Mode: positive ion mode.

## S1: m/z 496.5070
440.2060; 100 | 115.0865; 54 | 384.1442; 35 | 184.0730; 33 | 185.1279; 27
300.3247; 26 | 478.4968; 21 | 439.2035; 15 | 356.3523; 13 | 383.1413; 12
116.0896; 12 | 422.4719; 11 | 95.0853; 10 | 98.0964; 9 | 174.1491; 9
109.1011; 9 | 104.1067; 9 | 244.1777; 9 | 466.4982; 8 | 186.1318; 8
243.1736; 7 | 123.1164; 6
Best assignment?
Losses from the precursor: H2O to 478.4968. Small ions: 123.1164 C9H15+, 115.0865 C5H11N2O+, 109.1011 C8H13+, 104.1067 C5H14NO+, 98.0964 C6H12N+, 95.0853 C7H11+. Retention 3554 s.

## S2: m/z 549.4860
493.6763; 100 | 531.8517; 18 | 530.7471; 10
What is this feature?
Ion formula C35H65O4+; adduct and structure open. This scan alone may not settle the call. Retention 3556 s.

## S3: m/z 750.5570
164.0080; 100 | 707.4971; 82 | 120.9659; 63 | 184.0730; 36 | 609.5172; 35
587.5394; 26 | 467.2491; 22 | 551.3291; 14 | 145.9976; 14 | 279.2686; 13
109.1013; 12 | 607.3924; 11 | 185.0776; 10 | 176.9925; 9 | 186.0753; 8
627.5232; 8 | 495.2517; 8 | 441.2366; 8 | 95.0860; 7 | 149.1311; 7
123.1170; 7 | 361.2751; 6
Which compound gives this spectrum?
Small ions: 123.1170 C9H15+, 109.1013 C8H13+, 95.0860 C7H11+. Retention 3559 s.

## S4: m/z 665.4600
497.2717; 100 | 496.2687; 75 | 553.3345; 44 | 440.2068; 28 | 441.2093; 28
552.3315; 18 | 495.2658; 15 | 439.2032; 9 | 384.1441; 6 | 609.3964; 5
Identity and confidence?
Best ion formula, uncertain: C42H64O4P+. The selected precursor is its M+2 isotope peak. Retention 3559 s.

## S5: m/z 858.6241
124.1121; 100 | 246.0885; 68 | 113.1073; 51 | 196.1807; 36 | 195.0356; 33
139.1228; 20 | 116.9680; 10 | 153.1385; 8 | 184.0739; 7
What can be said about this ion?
Small ions: 153.1385 C9H17N2+, 139.1228 C8H15N2+, 124.1121 C8H14N+, 113.1073 C6H13N2+. Retention 3561 s.

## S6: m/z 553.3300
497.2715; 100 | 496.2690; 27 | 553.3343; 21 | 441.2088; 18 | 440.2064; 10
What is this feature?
Candidate ion formulas, none certain: C37H45O4+ 0.29. Losses from the precursor: C4H8 to 497.2715. Retention 3578 s.

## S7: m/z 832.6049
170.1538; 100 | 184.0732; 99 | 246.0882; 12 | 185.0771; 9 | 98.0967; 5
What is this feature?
A weak lead: PS 39:1, C45H86NO10P, [M+H]+. This scan alone may not settle the call. Estimated probability 0.70. Retention 3584 s.
Annotated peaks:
m/z 246.0882 C10H17NO4P+
m/z 184.0732 C5H15NO4P+
m/z 170.1538 C10H20NO+
m/z 98.0967 C6H12N+

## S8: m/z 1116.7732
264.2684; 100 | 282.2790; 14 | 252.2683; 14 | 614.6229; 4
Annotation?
Tentatively iGb3Cer d18:1/24:1, CCCCCCCCC=CCCCCCCCCCCCCCC(=O)NC(COC1OC(CO)C(OC2OC(CO)C(O)C(OC3OC(CO)C(O)C(O)C3O)C2O)C(O)C1O)C(O)C=CCCCCCCCCCCCCC or a related isomer (C60H111NO18, [M+H-H2O]+). Estimated probability 0.51. Retention 3587 s.
Annotated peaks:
m/z 614.6229 C42H80NO+
m/z 282.2790 C18H36NO+
m/z 264.2684 C18H34N+
m/z 252.2683 C17H34N+

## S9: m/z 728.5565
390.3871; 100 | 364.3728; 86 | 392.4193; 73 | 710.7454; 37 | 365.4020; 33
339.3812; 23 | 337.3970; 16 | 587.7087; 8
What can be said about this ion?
Ion formula C41H79NO7P+; adduct and structure open. This scan alone may not settle the call. Retention 3588 s.

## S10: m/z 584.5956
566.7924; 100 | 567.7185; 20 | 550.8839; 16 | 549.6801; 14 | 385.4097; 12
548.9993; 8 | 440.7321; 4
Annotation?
Best ion formula, uncertain: C37H78NO3+. This scan alone may not settle the call. Much of the strong signal is not assigned to this ion. Retention 3592 s.

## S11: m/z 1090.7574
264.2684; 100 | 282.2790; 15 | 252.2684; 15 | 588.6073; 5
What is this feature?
Tentatively CCCCCCCCCCCCCC=CC(O)C(COC1OC(COC2OC(CO)C(OC3OC(CO)C(O)C(O)C3O)C(O)C2O)C(O)C(O)C1O)NC(=O)CCCCCCCCCCCCCCCCCCCCC or a related isomer (C58H109NO18, [M+H-H2O]+). Estimated probability 0.53. Retention 3595 s.
Chance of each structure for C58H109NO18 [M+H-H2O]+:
CCCCCCCCCCCCCC=CC(O)C(COC1OC(CO)C(OC2OC(CO)C(OC3OC(CO)C(O)C(O)C3O)C(O)C2O)C(O)C1O)NC(=O)CCCCCCCCCCCCCCCCCCCCC: 5%
CCCCCCCCCCCCCC=CC(O)C(COC1OC(COC2OC(CO)C(OC3OC(CO)C(O)C(O)C3O)C(O)C2O)C(O)C(O)C1O)NC(=O)CCCCCCCCCCCCCCCCCCCCC: 5%
none of these: 90%
Annotated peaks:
m/z 282.2790 C18H36NO+
m/z 264.2684 C18H34N+
m/z 252.2684 C17H34N+

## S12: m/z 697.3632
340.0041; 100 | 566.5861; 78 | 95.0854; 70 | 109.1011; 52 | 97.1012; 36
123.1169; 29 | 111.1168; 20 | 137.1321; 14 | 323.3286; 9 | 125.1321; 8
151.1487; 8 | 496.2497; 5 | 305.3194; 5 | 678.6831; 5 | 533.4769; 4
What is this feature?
Small ions: 151.1487 C11H19+, 137.1321 C10H17+, 125.1321 C9H17+, 123.1169 C9H15+, 111.1168 C8H15+, 109.1011 C8H13+, 97.1012 C7H13+, 95.0854 C7H11+. Retention 3596 s.

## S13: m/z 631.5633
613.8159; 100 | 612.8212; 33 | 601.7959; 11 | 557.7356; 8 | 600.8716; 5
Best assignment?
Best ion formula, uncertain: C41H75O4+. This scan alone may not settle the call. Retention 3597 s.

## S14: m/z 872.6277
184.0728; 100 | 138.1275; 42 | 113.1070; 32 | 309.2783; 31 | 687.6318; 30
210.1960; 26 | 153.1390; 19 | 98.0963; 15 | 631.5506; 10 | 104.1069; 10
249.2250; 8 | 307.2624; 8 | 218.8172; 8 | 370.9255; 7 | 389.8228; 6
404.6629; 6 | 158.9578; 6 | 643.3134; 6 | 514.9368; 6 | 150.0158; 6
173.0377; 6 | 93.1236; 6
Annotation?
Probably PS 42:2, C48H90NO10P, as [M+H]+. Estimated probability 0.74. Retention 3604 s.
Annotated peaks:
m/z 687.6318 C45H83O4+
m/z 631.5506 C37H75O7+
m/z 309.2783 C20H37O2+
m/z 307.2624 C20H35O2+
m/z 184.0728 C5H15NO4P+
m/z 138.1275 C9H16N+
m/z 104.1069 C5H14NO+
m/z 98.0963 C6H12N+

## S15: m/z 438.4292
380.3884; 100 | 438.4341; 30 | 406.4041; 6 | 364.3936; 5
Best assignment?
C28H56NO2+; most likely C28H55NO2 as [M+H]+. No structure assigned. Estimated probability 0.71. Retention 3611 s.
Annotated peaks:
m/z 438.4341 precursor
m/z 406.4041 C27H52NO+
m/z 380.3884 C25H50NO+
m/z 364.3936 C25H50N+

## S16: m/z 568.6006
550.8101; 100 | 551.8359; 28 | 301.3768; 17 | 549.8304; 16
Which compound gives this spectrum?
Ion formula C37H78NO2+; adduct and structure open. This scan alone may not settle the call. Retention 3613 s.

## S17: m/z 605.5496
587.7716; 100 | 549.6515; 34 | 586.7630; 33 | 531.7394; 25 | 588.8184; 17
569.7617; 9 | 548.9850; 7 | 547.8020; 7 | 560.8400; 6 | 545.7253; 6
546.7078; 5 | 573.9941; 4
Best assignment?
Ion formula C39H73O4+; adduct and structure open. This scan alone may not settle the call. Retention 3620 s.

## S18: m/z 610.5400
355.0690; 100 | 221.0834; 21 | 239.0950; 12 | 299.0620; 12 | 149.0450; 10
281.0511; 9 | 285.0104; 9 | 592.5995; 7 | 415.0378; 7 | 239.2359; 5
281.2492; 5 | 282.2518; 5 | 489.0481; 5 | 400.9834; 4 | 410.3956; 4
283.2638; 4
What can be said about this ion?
Reads as siloxane background ion. Estimated probability 0.95. Retention 3624 s.

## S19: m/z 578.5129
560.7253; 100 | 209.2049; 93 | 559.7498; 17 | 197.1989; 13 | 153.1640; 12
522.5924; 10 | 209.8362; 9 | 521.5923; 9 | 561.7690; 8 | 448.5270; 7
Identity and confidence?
Ion formula C36H68NO4+; adduct and structure open. This scan alone may not settle the call. Retention 3625 s.

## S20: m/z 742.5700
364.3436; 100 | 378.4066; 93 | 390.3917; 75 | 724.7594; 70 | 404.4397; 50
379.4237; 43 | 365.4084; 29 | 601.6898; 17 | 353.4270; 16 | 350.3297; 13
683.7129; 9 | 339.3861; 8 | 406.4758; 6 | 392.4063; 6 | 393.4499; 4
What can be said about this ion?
Ion formula C42H81NO7P+; adduct and structure open. This scan alone may not settle the call. Much of the strong signal is not assigned to this ion. Retention 3626 s.

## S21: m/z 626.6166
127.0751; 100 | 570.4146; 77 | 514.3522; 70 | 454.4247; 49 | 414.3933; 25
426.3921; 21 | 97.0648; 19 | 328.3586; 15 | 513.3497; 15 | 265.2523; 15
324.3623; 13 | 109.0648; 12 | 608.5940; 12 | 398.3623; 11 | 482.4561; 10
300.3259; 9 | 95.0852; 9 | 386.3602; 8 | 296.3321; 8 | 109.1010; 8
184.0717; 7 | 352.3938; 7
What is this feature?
Small ions: 109.1010 C8H13+, 95.0852 C7H11+. Retention 3627 s.

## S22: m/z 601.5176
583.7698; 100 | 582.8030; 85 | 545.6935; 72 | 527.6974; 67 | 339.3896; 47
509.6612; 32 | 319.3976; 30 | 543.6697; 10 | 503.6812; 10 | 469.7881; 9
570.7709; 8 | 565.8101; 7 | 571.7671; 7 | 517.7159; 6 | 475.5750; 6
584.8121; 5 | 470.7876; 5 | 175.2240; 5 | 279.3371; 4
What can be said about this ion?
Best ion formula, uncertain: C39H69O4+. This scan alone may not settle the call. Much of the strong signal is not assigned to this ion. Retention 3629 s.

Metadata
Organism: Homo sapiens
Acquired on: LTQ Orbitrap Velos
Treatment: icMERS-CoV infection
Material: primary human airway epithelial cells
Time: 48 h
Method: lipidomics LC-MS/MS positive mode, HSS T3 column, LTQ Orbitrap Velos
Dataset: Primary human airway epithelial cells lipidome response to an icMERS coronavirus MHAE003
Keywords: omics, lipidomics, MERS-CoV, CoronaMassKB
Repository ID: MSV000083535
